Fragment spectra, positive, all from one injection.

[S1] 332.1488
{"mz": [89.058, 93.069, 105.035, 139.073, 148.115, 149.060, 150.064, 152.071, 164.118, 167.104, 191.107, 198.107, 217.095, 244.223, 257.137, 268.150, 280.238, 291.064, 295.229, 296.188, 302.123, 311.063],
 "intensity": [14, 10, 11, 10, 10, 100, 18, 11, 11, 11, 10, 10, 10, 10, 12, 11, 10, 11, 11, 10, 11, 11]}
Ion formula probably C18H22NO5+. This scan alone may not settle the call. Retention 4.6 min.

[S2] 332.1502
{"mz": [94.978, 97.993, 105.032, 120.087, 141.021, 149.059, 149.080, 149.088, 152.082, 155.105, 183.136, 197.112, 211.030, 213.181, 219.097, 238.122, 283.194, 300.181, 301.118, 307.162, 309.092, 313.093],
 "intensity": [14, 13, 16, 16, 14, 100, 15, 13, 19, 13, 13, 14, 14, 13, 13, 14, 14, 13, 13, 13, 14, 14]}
Ion formula probably C18H22NO5+. Much of the strong signal is not assigned to this ion. Retention 4.7 min.

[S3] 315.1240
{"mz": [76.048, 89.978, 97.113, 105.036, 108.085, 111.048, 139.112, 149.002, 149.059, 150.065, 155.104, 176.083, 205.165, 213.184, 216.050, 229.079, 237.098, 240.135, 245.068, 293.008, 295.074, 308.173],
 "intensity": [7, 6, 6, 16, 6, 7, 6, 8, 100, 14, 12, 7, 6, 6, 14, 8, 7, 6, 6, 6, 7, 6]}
Ion formula probably C18H19O5+. Estimated probability 0.57. Retention 4.7 min.
Peak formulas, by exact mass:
  149.059 C9H9O2+
Ranked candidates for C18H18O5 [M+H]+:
  Diethylene glycol dibenzoate, O=C(OCCOCCOC(=O)c1ccccc1)c1ccccc1: 43%
  none of these: 57%

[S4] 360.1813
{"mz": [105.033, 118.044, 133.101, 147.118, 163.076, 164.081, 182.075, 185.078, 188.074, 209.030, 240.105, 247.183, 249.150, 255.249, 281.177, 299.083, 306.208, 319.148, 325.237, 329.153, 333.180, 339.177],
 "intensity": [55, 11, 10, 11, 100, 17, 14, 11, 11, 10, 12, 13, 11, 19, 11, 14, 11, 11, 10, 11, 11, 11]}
Ion formula probably C20H26NO5+. Estimated probability 0.57. Retention 5.0 min.
Peak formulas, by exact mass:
  249.150 C15H21O3+
  163.076 C10H11O2+
  147.118 C11H15+
  133.101 C10H13+
  105.033 C7H5O+
Ranked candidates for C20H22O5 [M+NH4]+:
  Di(propylene glycol) dibenzoate, CC(COCC(C)OC(=O)c1ccccc1)OC(=O)c1ccccc1: 21%
  2-(2-benzoyloxypropoxy)propyl benzoate, CC(COC(=O)c1ccccc1)OCC(C)OC(=O)c1ccccc1: 4%
  none of these: 75%

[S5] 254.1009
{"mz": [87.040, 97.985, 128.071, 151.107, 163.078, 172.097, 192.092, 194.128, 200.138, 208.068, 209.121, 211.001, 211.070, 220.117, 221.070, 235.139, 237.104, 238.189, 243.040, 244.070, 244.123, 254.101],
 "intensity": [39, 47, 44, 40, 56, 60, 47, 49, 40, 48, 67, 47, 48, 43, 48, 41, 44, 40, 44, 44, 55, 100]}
Ion formula probably C10H17NNaO5+. This scan alone may not settle the call. Much of the strong signal is not assigned to this ion. Retention 4.8 min.

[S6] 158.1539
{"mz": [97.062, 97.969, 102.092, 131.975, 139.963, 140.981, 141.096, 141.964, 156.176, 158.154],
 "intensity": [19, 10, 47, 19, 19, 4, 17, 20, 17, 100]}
Ion formula probably C9H20NO+. Retention 4.5 min.

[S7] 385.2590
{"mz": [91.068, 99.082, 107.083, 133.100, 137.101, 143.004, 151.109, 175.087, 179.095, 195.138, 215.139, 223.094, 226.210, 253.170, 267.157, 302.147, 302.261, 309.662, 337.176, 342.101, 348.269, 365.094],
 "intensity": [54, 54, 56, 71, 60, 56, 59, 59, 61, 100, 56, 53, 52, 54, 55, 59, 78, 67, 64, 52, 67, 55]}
Ion formula probably C21H37O6+. This scan alone may not settle the call. Much of the strong signal is not assigned to this ion. Retention 4.9 min.

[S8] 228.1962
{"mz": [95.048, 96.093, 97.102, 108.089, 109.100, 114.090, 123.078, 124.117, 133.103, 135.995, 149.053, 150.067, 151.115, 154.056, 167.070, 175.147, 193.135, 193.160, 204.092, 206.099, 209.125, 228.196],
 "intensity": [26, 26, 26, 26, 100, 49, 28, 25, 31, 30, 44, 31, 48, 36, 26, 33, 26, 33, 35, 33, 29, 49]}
Ion formula probably C13H26NO2+. Much of the strong signal is not assigned to this ion. Retention 4.6 min.

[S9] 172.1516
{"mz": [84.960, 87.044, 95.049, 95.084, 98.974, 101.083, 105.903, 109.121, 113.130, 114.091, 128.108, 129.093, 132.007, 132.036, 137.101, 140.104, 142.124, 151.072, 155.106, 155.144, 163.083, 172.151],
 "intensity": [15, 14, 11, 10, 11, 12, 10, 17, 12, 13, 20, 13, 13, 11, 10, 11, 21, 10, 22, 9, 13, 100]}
Unknown. Retention 4.8 min.

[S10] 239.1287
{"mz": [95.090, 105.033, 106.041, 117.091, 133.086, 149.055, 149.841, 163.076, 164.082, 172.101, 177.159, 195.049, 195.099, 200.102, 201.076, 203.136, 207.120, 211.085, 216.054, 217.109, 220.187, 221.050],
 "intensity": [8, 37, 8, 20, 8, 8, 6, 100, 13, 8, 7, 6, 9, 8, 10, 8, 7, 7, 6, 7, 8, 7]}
Ion C13H19O4+, likely [M+H]+ of C13H18O4; structure open. Likely class: Benzene and substituted derivatives. Estimated probability 0.90. Retention 4.9 min.
Peak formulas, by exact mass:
  163.076 C10H11O2+
  133.086 C6H13O3+
  117.091 C6H13O2+
  105.033 C7H5O+
Ranked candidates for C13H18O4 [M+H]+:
  1-(2-hydroxypropoxy)propan-2-yl benzoate, CC(O)COCC(C)OC(=O)c1ccccc1: 31%
  1-(1-hydroxypropan-2-yloxy)propan-2-yl benzoate, CC(CO)OCC(C)OC(=O)c1ccccc1: 7%
  none of these: 62%

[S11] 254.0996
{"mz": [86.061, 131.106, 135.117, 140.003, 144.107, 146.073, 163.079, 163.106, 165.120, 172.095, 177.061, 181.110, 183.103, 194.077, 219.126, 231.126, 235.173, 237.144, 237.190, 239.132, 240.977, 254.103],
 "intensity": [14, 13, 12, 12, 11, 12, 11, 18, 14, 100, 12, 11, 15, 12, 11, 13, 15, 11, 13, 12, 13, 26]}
Mass differences fit C2H4O2 to 194.077. Low-mass fragments fit 86.061 C4H8NO+. Retention 5.0 min.

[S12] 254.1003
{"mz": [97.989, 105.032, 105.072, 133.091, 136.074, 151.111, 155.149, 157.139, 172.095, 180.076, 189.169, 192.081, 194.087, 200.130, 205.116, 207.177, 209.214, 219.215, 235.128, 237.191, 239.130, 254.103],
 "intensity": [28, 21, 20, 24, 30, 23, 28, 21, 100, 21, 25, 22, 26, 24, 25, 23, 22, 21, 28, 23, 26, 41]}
Ion formula probably C10H17NNaO5+. This scan alone may not settle the call. Much of the strong signal is not assigned to this ion. Retention 4.8 min.

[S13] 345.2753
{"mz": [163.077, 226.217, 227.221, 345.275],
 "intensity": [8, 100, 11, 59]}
[M+H]+ of C18H36N2O4; a weak lead is CCCCCCCCCCCC(=O)NCCN(CCO)CC(=O)O or something close to it. Likely class: Carboxylic acids and derivatives. Estimated probability 0.69. Retention 4.7 min.
Peak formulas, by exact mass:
  345.275 precursor
  226.217 C14H28NO+
  163.077 C10H11O2+
Ranked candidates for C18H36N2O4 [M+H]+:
  CCCCCCCCCCCC(=O)NCCN(CCO)CC(=O)O: 69%
  none of these: 31%

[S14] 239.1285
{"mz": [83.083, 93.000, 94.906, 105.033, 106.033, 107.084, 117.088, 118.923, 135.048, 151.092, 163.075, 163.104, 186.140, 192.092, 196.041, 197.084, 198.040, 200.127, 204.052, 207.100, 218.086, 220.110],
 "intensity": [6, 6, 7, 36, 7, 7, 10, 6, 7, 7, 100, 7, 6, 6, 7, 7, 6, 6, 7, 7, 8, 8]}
Ion C13H19O4+, likely [M+H]+ of C13H18O4; structure open. Likely class: Benzene and substituted derivatives. Estimated probability 0.82. Retention 4.8 min.
Peak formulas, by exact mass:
  207.100 C12H15O3+
  163.075 C10H11O2+
  107.084 C8H11+
  105.033 C7H5O+
Ranked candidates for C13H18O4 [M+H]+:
  1-(2-hydroxypropoxy)propan-2-yl benzoate, CC(O)COCC(C)OC(=O)c1ccccc1: 29%
  1-(1-hydroxypropan-2-yloxy)propan-2-yl benzoate, CC(CO)OCC(C)OC(=O)c1ccccc1: 7%
  none of these: 64%

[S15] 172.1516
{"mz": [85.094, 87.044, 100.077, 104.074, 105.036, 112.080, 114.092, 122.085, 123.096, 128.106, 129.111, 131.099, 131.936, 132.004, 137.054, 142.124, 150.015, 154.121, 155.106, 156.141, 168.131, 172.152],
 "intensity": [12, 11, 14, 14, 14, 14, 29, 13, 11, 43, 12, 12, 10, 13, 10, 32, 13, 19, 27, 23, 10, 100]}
No confident match or formula. Retention 4.7 min.

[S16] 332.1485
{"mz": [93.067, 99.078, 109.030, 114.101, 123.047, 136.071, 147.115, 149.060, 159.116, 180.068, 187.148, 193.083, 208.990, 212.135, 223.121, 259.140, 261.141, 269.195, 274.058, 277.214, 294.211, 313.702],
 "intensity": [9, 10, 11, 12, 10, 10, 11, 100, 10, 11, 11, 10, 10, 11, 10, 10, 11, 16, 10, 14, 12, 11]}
Ion formula probably C18H22NO5+. This scan alone may not settle the call. Retention 4.6 min.

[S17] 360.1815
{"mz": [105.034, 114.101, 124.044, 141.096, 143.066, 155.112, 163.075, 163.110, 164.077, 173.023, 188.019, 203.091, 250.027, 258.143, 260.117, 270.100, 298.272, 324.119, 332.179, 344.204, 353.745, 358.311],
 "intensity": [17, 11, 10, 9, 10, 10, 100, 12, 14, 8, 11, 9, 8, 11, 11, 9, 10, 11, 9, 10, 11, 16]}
Ion formula probably C20H26NO5+. Retention 4.8 min.

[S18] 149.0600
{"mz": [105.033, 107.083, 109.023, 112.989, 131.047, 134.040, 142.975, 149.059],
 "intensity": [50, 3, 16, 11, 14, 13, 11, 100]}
Ion C9H9O2+, likely [M+H]+ of C9H8O2; structure open. Retention 4.6 min.

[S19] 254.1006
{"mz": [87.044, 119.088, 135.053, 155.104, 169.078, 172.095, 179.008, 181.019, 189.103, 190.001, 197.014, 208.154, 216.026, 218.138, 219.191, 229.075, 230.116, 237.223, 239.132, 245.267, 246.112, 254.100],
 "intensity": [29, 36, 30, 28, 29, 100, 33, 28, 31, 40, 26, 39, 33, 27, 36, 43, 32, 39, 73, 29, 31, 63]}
Low-mass fragments fit 87.044 C4H7O2+. Retention 4.9 min.

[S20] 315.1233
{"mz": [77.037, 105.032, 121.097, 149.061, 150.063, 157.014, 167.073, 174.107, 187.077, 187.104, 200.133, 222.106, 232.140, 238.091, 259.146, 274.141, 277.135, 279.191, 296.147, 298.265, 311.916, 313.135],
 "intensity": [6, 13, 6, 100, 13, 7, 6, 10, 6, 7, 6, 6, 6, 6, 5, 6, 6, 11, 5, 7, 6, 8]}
Ion C18H19O5+, likely [M+H]+ of C18H18O5; structure open. Estimated probability 0.78. Retention 4.8 min.
Peak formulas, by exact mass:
  187.077 C12H11O2+
  157.014 C6H5O5+
  149.061 C9H9O2+
  105.032 C7H5O+
  77.037 C6H5+
Ranked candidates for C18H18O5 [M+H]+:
  Diethylene glycol dibenzoate, O=C(OCCOCCOC(=O)c1ccccc1)c1ccccc1: 19%
  none of these: 81%

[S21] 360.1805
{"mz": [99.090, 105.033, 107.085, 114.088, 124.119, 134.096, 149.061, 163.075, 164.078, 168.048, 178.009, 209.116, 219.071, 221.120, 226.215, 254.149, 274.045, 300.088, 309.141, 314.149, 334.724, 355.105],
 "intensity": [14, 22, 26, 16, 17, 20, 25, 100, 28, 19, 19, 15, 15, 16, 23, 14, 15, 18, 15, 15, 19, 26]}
Low-mass fragments fit 99.090 C5H11N2+. Retention 4.7 min.

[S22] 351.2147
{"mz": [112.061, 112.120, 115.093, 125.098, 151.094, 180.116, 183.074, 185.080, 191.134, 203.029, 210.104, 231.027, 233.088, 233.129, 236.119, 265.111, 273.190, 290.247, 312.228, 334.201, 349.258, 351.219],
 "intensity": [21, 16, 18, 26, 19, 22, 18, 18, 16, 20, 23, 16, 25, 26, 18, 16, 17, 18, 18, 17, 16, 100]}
Ion formula probably C20H31O5+. This scan alone may not settle the call. Much of the strong signal is not assigned to this ion. Retention 4.6 min.

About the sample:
Organism: Homo sapiens
MS platform: maXis (Bruker Daltonics maXis series)
Preparation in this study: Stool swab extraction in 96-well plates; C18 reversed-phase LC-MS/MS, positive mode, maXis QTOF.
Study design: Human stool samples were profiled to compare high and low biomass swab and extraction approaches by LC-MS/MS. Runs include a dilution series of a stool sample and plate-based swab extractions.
Material: human stool
Project: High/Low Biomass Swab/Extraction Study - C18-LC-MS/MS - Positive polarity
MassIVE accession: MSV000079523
